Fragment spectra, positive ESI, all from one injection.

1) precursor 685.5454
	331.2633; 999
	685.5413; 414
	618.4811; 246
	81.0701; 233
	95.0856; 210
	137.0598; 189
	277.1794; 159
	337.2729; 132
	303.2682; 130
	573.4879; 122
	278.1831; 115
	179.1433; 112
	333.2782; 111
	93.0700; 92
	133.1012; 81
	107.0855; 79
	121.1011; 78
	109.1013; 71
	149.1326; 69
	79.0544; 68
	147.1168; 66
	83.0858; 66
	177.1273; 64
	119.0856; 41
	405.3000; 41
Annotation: Low-mass fragments fit 149.1326 C11H17+, 147.1168 C11H15+, 133.1012 C10H13+, 121.1011 C9H13+, 109.1013 C8H13+, 107.0855 C8H11+, 95.0856 C7H11+, 93.0700 C7H9+, 83.0858 C6H11+, 81.0701 C6H9+, 79.0544 C6H7+. No formula scored well. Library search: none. Elutes at 394 s.

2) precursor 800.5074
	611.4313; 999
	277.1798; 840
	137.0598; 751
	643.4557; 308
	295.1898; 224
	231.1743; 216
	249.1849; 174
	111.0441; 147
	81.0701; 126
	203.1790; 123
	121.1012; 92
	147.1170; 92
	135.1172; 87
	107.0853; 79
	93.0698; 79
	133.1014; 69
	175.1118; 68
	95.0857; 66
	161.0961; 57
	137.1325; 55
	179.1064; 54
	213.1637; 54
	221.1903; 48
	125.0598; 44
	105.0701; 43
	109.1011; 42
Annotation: Low-mass fragments fit 147.1170 C11H15+, 137.1325 C10H17+, 135.1172 C10H15+, 133.1014 C10H13+, 121.1012 C9H13+, 111.0441 C6H7O2+, 107.0853 C8H11+, 95.0857 C7H11+, 93.0698 C7H9+, 81.0701 C6H9+. No formula scored well. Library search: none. Elutes at 394 s.

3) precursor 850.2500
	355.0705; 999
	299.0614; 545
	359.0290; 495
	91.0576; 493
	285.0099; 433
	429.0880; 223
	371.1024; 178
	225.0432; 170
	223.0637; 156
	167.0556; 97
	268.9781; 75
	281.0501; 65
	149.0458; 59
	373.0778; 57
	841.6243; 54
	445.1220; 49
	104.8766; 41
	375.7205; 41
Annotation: Likely siloxane background ion. Confidence 0.95. Elutes at 396 s.

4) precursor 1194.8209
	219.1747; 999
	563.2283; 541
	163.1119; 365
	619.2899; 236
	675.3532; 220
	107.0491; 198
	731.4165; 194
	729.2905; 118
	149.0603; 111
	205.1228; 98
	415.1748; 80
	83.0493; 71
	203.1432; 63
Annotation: [M+NH4]+ of C73H108O12, probably Antioxidant 1010, CC(C)(C)c1cc(CCC(=O)OCC(COC(=O)CCc2cc(C(C)(C)C)c(O)c(C(C)(C)C)c2)(COC(=O)CCc2cc(C(C)(C)C)c(O)c(C(C)(C)C)c2)COC(=O)CCc2cc(C(C)(C)C)c(O)c(C(C)(C)C)c2)cc(C(C)(C)C)c1O. Confidence 0.85. Elutes at 398 s.
Possible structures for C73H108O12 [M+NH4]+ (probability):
Antioxidant 1010, CC(C)(C)c1cc(CCC(=O)OCC(COC(=O)CCc2cc(C(C)(C)C)c(O)c(C(C)(C)C)c2)(COC(=O)CCc2cc(C(C)(C)C)c(O)c(C(C)(C)C)c2)COC(=O)CCc2cc(C(C)(C)C)c(O)c(C(C)(C)C)c2)cc(C(C)(C)C)c1O 0.85
not listed 0.15
Peak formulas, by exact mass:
83.0493 C5H7O+
107.0491 C7H7O+ hydroxybenzyl
149.0603 C9H9O2+
163.1119 C11H15O+
203.1432 C14H19O+
205.1228 C13H17O2+
219.1747 C15H23O+ from *Cc1cc(C(C)(C)C)c(O)c(C(C)(C)C)c1
415.1748 C23H27O7+
675.3532 C40H51O9+
729.2905 C41H45O12+
731.4165 C44H59O9+

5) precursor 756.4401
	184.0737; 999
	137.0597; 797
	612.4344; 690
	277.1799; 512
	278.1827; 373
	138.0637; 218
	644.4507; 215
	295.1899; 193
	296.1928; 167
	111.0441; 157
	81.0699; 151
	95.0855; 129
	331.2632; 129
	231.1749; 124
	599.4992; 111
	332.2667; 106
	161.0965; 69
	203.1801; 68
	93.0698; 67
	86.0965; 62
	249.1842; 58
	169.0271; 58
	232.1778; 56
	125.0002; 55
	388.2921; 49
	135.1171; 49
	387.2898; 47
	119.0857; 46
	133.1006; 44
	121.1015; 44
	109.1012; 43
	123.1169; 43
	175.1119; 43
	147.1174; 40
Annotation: Low-mass fragments fit 111.0441 C6H7O2+, 95.0855 C7H11+, 93.0698 C7H9+, 86.0965 C5H12N+, 81.0699 C6H9+. No formula scored well. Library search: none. Elutes at 399 s.

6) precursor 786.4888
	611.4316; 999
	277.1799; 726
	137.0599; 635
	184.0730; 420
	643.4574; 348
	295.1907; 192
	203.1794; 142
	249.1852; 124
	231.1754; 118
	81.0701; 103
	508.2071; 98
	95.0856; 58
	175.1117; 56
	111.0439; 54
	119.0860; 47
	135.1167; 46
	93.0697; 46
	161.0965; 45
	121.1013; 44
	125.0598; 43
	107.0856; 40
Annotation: Low-mass fragments fit 95.0856 C7H11+, 81.0701 C6H9+. No formula scored well. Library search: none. Elutes at 399 s.

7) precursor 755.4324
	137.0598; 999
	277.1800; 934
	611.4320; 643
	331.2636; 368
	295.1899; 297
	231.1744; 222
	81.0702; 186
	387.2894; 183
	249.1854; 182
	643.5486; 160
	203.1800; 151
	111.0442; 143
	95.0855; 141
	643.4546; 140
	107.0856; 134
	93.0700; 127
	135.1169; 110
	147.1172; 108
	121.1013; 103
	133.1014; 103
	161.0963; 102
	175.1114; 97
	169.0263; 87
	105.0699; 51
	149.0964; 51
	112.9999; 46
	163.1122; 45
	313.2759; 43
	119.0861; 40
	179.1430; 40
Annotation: Low-mass fragments fit 149.0964 C10H13O+, 147.1172 C11H15+, 135.1169 C10H15+, 133.1014 C10H13+, 121.1013 C9H13+, 111.0442 C6H7O2+, 107.0856 C8H11+, 105.0699 C8H9+, 95.0855 C7H11+, 93.0700 C7H9+, 81.0702 C6H9+. Ranked ion formulas (unconfirmed): C41H64NaO11+ 0.12. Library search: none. Elutes at 400 s.

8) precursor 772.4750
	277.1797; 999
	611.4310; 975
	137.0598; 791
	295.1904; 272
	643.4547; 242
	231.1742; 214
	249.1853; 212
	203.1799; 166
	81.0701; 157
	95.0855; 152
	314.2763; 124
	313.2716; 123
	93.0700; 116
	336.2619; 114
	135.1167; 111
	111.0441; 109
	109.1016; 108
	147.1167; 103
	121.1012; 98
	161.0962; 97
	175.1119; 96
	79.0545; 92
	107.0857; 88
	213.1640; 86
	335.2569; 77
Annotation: Low-mass fragments fit 147.1167 C11H15+, 135.1167 C10H15+, 121.1012 C9H13+, 111.0441 C6H7O2+, 109.1016 C8H13+, 107.0857 C8H11+, 95.0855 C7H11+, 93.0700 C7H9+, 81.0701 C6H9+, 79.0545 C6H7+. No formula scored well. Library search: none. Elutes at 402 s.

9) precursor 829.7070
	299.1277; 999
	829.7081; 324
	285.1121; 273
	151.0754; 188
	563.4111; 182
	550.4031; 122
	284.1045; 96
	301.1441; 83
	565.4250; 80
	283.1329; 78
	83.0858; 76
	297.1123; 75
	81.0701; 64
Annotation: Low-mass fragments fit 83.0858 C6H11+, 81.0701 C6H9+. No formula scored well. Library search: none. Elutes at 404 s.

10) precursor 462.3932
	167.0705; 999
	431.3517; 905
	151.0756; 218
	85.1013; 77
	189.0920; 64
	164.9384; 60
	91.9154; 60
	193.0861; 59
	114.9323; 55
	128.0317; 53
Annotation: Neutral losses: CH5N to 431.3517. Ranked ion formulas (unconfirmed): C29H52NO3+ 0.59. The first would be C29H51NO3 as [M+H]+. Under C29H52NO3+: assigned ions: 431.3517 C28H47O3+, 193.0861 C11H13O3+, 189.0920 C12H13O2+, 167.0705 C9H11O3+, 151.0756 C9H11O2+, 85.1013 C6H13+. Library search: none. Elutes at 404 s.

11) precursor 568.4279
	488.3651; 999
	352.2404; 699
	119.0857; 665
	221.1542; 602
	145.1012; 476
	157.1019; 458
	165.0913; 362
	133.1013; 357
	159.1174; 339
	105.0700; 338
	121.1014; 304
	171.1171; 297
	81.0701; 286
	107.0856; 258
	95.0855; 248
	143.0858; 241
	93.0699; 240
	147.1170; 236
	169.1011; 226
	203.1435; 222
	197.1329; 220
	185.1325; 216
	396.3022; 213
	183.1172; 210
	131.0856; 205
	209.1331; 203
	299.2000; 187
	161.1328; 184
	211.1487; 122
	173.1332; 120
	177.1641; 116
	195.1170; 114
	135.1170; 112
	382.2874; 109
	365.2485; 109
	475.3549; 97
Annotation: Low-mass fragments fit 173.1332 C13H17+, 171.1171 C13H15+, 169.1011 C13H13+, 161.1328 C12H17+, 159.1174 C12H15+, 157.1019 C12H13+, 147.1170 C11H15+, 145.1012 C11H13+, 143.0858 C11H11+, 135.1170 C10H15+, 133.1013 C10H13+, 131.0856 C10H11+, 121.1014 C9H13+, 119.0857 C9H11+, 107.0856 C8H11+, 105.0700 C8H9+, 95.0855 C7H11+, 93.0699 C7H9+, 81.0701 C6H9+. Ranked ion formulas (unconfirmed): C36H59NO2P+ 0.15. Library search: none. Elutes at 408 s.

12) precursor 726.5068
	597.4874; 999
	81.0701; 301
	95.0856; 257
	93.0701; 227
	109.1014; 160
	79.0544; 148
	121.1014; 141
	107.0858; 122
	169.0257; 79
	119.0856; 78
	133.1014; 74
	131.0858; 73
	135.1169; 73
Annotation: Tentatively CCC=CCC=CCC=CCCCCCCCC(=O)OC(COC(=O)CCCCCCCC=CCC=CCCCCC)COP(=O)(O)OC or a related isomer (C40H69O8P, [M+NH4]+). Confidence 0.66. Elutes at 410 s.
Possible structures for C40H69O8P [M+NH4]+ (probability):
CCC=CCC=CCC=CCCCCCCCC(=O)OC(COC(=O)CCCCCCCC=CCC=CCCCCC)COP(=O)(O)OC 0.66
CCC=CCC=CCC=CCCCCCCCCCC(=O)OC(COC(=O)CCCCCCCC=CCC=CCCC)COP(=O)(O)OC 0.04
not listed 0.30
Peak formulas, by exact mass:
79.0544 C6H7+
81.0701 C6H9+
93.0701 C7H9+
95.0856 C7H11+
107.0858 C8H11+
109.1014 C8H13+
119.0856 C9H11+
121.1014 C9H13+
131.0858 C10H11+
133.1014 C10H13+
135.1169 C10H15+
169.0257 C4H10O5P+

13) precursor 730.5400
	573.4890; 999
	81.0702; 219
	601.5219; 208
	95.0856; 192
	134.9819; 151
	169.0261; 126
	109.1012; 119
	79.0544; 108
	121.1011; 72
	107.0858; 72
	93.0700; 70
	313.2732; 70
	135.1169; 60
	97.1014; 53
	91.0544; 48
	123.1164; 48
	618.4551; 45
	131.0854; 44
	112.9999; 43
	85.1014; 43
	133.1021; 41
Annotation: Best ion formula, uncertain: C40H77NO8P+. Confidence 0.77. Elutes at 412 s.
Peak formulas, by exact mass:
79.0544 C6H7+
81.0702 C6H9+
85.1014 C6H13+
91.0544 C7H7+
93.0700 C7H9+
95.0856 C7H11+
97.1014 C7H13+
107.0858 C8H11+
109.1012 C8H13+
112.9999 CH6O4P+
121.1011 C9H13+
123.1164 C9H15+
131.0854 C10H11+
133.1021 C10H13+
135.1169 C10H15+
169.0261 C4H10O5P+
313.2732 C19H37O3+
573.4890 C37H65O4+ (loss of C3H12NO4P)
601.5219 C39H69O4+ (loss of CH8NO4P)

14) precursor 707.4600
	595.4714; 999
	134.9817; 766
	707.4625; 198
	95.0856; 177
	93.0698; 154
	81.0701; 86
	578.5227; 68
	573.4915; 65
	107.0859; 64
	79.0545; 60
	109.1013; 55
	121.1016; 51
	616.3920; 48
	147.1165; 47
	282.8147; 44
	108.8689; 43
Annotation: Ion C38H69NaO8P+, likely [M+Na]+ of C38H69O8P; structure open. Likely class: Glycerophospholipids. Confidence 0.93. Elutes at 417 s.
Possible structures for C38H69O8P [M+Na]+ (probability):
CCC=CCC=CCC=CCCCCCCCC(=O)OC(COC(=O)CCCCCCCCCCCCCCC)COP(=O)(O)OC 0.30
CCC=CCC=CCC=CCCCCCCCC(=O)OCC(COP(=O)(O)OC)OC(=O)CCCCCCCCCCCCCCC (in silico) 0.04
CCCCC=CCC=CCCCCCCCC(=O)OC(COC(=O)CCCCCCCC=CCCCCCCC)COP(=O)(O)OC 0.03
not listed 0.63
Peak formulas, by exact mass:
79.0545 C6H7+
81.0701 C6H9+
93.0698 C7H9+
95.0856 C7H11+
107.0859 C8H11+
109.1013 C8H13+
121.1016 C9H13+
134.9817 CH5NaO4P+
147.1165 C11H15+
707.4625 C38H69NaO8P+ precursor

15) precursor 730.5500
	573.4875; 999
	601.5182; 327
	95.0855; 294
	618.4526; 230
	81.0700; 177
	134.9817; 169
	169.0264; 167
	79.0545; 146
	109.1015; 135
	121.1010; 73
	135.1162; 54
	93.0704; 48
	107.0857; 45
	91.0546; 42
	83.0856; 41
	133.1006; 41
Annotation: Low-mass fragments fit 135.1162 C10H15+, 121.1010 C9H13+, 109.1015 C8H13+, 95.0855 C7H11+, 81.0700 C6H9+, 79.0545 C6H7+. No formula scored well. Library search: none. Elutes at 419 s.

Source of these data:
Sample origin: Cucumis melo
Instrument: q-exactive
Material: leaf
Treatment: untreated seeds (control)
Time: 45 days plant
Title: Bacterized plants 2 - control and 3610
Repository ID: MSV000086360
